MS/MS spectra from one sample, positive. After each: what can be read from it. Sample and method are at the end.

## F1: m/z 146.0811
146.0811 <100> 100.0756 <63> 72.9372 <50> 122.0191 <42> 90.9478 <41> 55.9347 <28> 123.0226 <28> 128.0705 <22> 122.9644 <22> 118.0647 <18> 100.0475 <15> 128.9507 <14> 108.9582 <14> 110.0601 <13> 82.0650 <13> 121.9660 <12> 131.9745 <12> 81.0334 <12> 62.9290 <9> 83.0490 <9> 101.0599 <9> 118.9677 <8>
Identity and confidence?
C6H12NO3+; most likely C6H11NO3 as [M+H]+. No structure assigned. Elutes at 18.7 min.

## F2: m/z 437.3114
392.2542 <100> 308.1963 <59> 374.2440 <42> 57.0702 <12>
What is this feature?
Best ion formula, uncertain: C23H41N4O4+. Elutes at 14.4 min.
Peaks: 57.0702 = C4H9+; 308.1963 = C16H26N3O3+; 374.2440 = C21H32N3O3+ loss of C2H9NO; 392.2542 = C21H34N3O4+ loss of C2H7N

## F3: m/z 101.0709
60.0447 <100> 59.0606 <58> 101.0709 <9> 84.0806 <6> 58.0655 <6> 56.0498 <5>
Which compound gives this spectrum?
Best ion formula, uncertain: C4H9N2O+. Elutes at 17.9 min.
Peaks: 56.0498 = C3H6N+ loss of CH3NO; 58.0655 = C3H8N+ loss of HNCO; 59.0606 = C2H7N2+ loss of C2H2O; 60.0447 = C2H6NO+ loss of C2H3N; 101.0709 = C4H9N2O+ precursor

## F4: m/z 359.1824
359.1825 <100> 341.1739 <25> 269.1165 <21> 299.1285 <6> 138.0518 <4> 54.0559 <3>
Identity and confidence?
Best ion formula, uncertain: C19H28NaO5+. Elutes at 13.8 min.

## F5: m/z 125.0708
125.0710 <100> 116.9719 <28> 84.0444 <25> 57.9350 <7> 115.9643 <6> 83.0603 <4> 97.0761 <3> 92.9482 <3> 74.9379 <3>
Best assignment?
Best ion formula, uncertain: C6H9N2O+. Elutes at 17.5 min.

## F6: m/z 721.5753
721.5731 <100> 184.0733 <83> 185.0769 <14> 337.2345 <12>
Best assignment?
A weak lead: SM 34:1;O3, C39H79N2O7P, [M+H]+. What was isolated is the M+2 isotope of that ion. Elutes at 14.1 min.

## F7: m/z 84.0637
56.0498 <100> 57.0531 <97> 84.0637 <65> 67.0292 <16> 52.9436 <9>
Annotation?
C4H7N2+; most likely C4H6N2 as [M+H]+. No structure assigned. What was isolated is the M+1 isotope of that ion. Elutes at 15.3 min.

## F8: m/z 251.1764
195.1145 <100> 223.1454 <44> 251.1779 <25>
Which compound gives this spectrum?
Best ion formula, uncertain: C12H28O3P+. Likely class: Organic phosphonic acids and derivatives. Elutes at 14.5 min.
Structure candidates for C12H27O3P [M+H]+, most likely first: 1-diethoxyphosphoryloctane, CCCCCCCCP(=O)(OCC)OCC 0.13; something else 0.87
Peaks: 195.1145 = C8H20O3P+ loss of C4H8; 223.1454 = C10H24O3P+ loss of C2H4; 251.1779 = C12H28O3P+ precursor

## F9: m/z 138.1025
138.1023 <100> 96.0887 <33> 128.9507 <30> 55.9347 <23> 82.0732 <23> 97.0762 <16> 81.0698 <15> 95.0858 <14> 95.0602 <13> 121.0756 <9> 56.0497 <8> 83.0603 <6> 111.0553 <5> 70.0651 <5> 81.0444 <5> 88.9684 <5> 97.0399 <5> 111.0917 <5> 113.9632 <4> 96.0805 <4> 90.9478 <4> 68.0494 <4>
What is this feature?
The ion is C7H12N3+. Elutes at 14.0 min.

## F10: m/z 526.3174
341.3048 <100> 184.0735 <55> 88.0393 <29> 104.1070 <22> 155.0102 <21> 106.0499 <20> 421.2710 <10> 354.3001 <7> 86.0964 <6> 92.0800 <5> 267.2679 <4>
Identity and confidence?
Low-mass fragments fit 106.0499 C3H8NO3+, 104.1070 C5H14NO+, 88.0393 C3H6NO2+, 86.0964 C5H12N+. Commonly read as 104.1070 (choline), though other structures fit. Elutes at 13.8 min.

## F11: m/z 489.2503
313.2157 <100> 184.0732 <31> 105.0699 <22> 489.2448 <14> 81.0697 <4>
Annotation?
Low-mass fragments fit 105.0699 C8H9+. Candidate ion formulas, none certain: C26H38N2O5P+ (96% of fragment height). Elutes at 13.9 min.

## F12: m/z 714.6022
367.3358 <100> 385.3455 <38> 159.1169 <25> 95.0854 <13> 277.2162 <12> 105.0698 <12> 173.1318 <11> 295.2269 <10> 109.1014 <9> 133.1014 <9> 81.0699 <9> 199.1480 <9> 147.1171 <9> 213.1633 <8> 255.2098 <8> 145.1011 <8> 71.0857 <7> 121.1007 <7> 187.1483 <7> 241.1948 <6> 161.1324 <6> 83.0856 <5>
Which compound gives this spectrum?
C45H80NO5+; most likely C45H76O5 as [M+NH4]+. No structure assigned. Likely class: Steroids and steroid derivatives. Elutes at 15.5 min.
Peaks: 71.0857 = C5H11+; 81.0699 = C6H9+; 83.0856 = C6H11+; 95.0854 = C7H11+; 105.0698 = C8H9+; 109.1014 = C8H13+; 121.1007 = C9H13+; 133.1014 = C10H13+; 145.1011 = C11H13+; 147.1171 = C11H15+; 159.1169 = C12H15+; 161.1324 = C12H17+; 173.1318 = C13H17+; 187.1483 = C14H19+; 199.1480 = C15H19+; 213.1633 = C16H21+; 241.1948 = C18H25+; 255.2098 = C19H27+; 277.2162 = C18H29O2+; 295.2269 = C18H31O3+; 367.3358 = C27H43+; 385.3455 = C27H45O+

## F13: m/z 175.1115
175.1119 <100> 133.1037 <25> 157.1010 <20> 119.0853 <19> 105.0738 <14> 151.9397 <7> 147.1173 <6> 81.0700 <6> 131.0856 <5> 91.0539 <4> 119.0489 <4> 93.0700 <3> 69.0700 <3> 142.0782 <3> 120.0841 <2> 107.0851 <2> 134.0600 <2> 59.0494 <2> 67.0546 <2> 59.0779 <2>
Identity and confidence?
The ion is C12H15O+. Elutes at 13.9 min.
Peaks: 59.0494 = C3H7O+; 67.0546 = C5H7+; 69.0700 = C5H9+; 81.0700 = C6H9+ loss of C6H6O; 91.0539 = C7H7+ loss of C5H8O; 93.0700 = C7H9+ loss of C5H6O; 107.0851 = C8H11+ loss of C4H4O; 119.0489 = C8H7O+ loss of C4H8; 119.0853 = C9H11+ loss of C3H4O; 131.0856 = C10H11+ loss of C2H4O; 142.0782 = C11H10+•; 147.1173 = C11H15+ loss of CO; 157.1010 = C12H13+ loss of H2O; 175.1119 = C12H15O+ precursor

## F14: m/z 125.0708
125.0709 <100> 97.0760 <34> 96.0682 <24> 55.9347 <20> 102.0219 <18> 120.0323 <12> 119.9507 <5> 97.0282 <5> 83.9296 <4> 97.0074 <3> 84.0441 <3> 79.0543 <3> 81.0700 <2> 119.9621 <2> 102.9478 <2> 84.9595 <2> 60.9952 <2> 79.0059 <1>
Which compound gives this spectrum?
C6H9N2O+; most likely C6H8N2O as [M+H]+. No structure assigned. Elutes at 18.8 min.

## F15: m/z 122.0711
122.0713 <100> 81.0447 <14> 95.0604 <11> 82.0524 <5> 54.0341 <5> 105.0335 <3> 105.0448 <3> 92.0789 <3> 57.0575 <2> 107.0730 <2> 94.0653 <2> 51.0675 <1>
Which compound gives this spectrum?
The ion is C6H8N3+. A better scan would help confirm this. Elutes at 14.9 min.
Peaks: 54.0341 = C3H4N+ loss of C3H4N2; 81.0447 = C4H5N2+ loss of C2H3N; 95.0604 = C5H7N2+ loss of HCN; 105.0448 = C6H5N2+ loss of NH3; 122.0713 = C6H8N3+ precursor

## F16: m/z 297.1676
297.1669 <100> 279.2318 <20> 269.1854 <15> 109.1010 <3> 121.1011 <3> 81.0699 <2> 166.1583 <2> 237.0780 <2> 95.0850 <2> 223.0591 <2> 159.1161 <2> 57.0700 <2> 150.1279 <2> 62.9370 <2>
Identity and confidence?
Low-mass fragments fit 150.1279 C10H16N+, 121.1011 C9H13+, 109.1010 C8H13+, 95.0850 C7H11+, 81.0699 C6H9+, 57.0700 C4H9+. Elutes at 13.9 min.

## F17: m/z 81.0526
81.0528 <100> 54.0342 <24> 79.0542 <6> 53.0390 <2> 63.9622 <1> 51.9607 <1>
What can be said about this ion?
Not annotated. Elutes at 17.5 min.

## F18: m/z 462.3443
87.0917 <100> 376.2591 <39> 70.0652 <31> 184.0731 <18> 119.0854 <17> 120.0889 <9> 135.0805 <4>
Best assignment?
Low-mass fragments fit 119.0854 C9H11+, 87.0917 C4H11N2+, 70.0652 C4H8N+. Commonly read as 70.0652 (proline immonium), though other structures fit. Elutes at 14.1 min.

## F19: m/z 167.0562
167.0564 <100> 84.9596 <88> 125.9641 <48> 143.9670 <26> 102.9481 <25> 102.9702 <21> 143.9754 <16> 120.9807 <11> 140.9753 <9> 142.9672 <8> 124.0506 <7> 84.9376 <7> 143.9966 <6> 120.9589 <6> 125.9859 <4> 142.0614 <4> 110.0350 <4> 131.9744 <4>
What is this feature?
C6H7N4O2+; most likely C6H6N4O2 as [M+H]+. No structure assigned. Much of the strong signal is not assigned to this ion. Elutes at 18.1 min.

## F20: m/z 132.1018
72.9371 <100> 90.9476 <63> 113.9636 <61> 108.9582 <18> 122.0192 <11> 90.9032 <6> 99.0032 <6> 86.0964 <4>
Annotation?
The ion is C6H14NO2+. A better scan would help confirm this. Much of the strong signal is not assigned to this ion. Elutes at 18.9 min.

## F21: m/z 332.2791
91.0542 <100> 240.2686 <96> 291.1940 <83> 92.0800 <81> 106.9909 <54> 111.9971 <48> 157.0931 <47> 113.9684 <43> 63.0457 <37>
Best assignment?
The ion is C18H38NO4+. Elutes at 14.3 min.

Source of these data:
Organism: Homo sapiens
Treatment: smokers
Material: urine
Method: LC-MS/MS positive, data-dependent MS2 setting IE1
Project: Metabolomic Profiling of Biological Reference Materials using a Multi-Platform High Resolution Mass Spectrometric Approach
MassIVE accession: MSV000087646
